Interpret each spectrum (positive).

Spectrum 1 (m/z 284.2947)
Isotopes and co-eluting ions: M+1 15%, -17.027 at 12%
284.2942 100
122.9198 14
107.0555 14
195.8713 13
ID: Ion formula probably C18H38NO+. Observed at 259 s. CE 30.

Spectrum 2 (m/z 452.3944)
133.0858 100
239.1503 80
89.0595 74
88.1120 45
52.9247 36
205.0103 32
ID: Ion formula probably C24H54NO6+. Class: Organooxygen compounds. Estimated probability 0.80. The spectrum may be mixed. Observed at 259 s. CE 30.

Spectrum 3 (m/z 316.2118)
316.2113 100 precursor
88.1122 96 C5H14N+
111.0443 76 C6H7O2+
127.0384 57 C6H7O3+
221.7886 54
170.2144 53
133.8560 53
ID: Ion formula probably C16H30NO5+. A better scan would help confirm this. Estimated probability 0.82. The spectrum may be mixed. Observed at 260 s. CE 30.

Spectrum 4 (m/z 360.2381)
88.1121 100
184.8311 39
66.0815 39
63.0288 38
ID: Ion formula probably C18H34NO6+. A better scan would help confirm this. Much of the strong signal is not assigned to this ion. The spectrum may be mixed. Observed at 260 s. CE 30.

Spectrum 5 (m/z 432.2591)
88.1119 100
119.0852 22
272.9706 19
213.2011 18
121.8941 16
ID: By mass alone: 119.0852 C9H11+, 88.1119 C5H14N+. No formula scored well. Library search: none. The spectrum may be mixed. Observed at 260 s. CE 30.

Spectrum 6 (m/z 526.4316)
133.0855 100
89.0597 70
88.1118 28
177.1125 23
472.9052 22
226.0526 18
72.0406 18
69.0705 18 C5H9+
ID: Ion formula probably C27H60NO8+. Estimated probability 0.52. The spectrum may be mixed. Observed at 260 s. CE 30.

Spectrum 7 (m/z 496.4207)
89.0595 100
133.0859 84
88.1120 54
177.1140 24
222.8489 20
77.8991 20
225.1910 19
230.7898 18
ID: Ion formula probably C26H58NO7+. Estimated probability 0.68. The spectrum may be mixed. Observed at 260 s. CE 30.

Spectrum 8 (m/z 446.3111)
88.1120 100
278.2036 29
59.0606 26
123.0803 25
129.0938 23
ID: By mass alone: 123.0803 C8H11O+, 88.1120 C5H14N+, 59.0606 C2H7N2+. No formula scored well. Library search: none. The spectrum may be mixed. Observed at 260 s. CE 30.

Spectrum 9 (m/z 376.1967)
88.1124 100
97.0649 81 C6H9O+
111.0814 49
123.0813 39
286.7635 33
ID: Ion formula probably C17H30NO8+. This spectrum alone may not be enough to confirm it. Estimated probability 0.76. The spectrum may be mixed. Observed at 260 s. CE 30.

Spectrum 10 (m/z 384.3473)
118.0860 100 C5H12NO2+
72.0807 73 C4H10N+
88.1120 36 C5H14N+
102.1275 25 C6H16N+
123.0418 24
ID: Likely N-Stearoyl valine, CCCCCCCCCCCCCCCCCC(=O)NC(C(=O)O)C(C)C or a close isomer (C23H45NO3, [M+H]+). Estimated probability 0.71. The spectrum may be mixed. Observed at 261 s. CE 30.
Ranked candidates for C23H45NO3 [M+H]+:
- N-Stearoyl valine, CCCCCCCCCCCCCCCCCC(=O)NC(C(=O)O)C(C)C: 0.18
- 2-(octadecanoylamino)pentanoic acid, CCCCCCCCCCCCCCCCCC(=O)NC(CCC)C(=O)O: 0.05
- other: 0.77

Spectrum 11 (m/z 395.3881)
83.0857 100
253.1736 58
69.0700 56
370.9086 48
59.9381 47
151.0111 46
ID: Ion formula probably C26H51O2+. Much of the strong signal is not assigned to this ion. The spectrum may be mixed. Observed at 261 s. CE 30.

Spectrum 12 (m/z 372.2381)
88.1120 100 C5H14N+
59.0605 34
100.0072 26
185.9817 26
74.0963 24 C4H12N+
158.8779 23
109.1011 22 C8H13+
ID: Ion formula probably C19H34NO6+. Another ion of the same compound would help confirm this. Estimated probability 0.66. The spectrum may be mixed. Observed at 261 s. CE 30.

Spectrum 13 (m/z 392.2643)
149.0235 100 C8H5O3+
88.1121 50 C5H14N+
150.0283 31
113.0598 20 C6H9O2+
99.0437 19 C5H7O2+
123.0799 18 C8H11O+
124.1141 17
97.0651 16 C6H9O+
89.0604 15 C4H9O2+
ID: Ion formula probably C19H38NO7+. Estimated probability 0.51. The spectrum may be mixed. Observed at 261 s. CE 30.

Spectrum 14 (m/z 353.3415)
97.1010 100 C7H13+
123.1170 94 C9H15+
109.1010 93 C8H13+
69.0698 89 C5H9+
63.0741 77
209.9504 72
298.1294 70
ID: Ion formula probably C23H45O2+. Estimated probability 0.59. The spectrum may be mixed. Observed at 261 s. CE 30.

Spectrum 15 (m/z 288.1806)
106.0863 100 C4H12NO2+
88.0756 46 C4H10NO+
165.8062 22
180.1642 20
188.1806 18
ID: Ion formula probably C14H26NO5+. Estimated probability 0.64. The spectrum may be mixed. Observed at 261 s. CE 30.

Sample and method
Organism: Caenorhabditis elegans
Acquired on: Thermo Orbitrap ID-X Tribrid
Medium: NGM plates with OP50, 51 mM NaCl
Method: positive mode lipidomics, C18
Genotype: wild type
Time: day 1 adult
Material: whole worms (day 1 adults)
Sample: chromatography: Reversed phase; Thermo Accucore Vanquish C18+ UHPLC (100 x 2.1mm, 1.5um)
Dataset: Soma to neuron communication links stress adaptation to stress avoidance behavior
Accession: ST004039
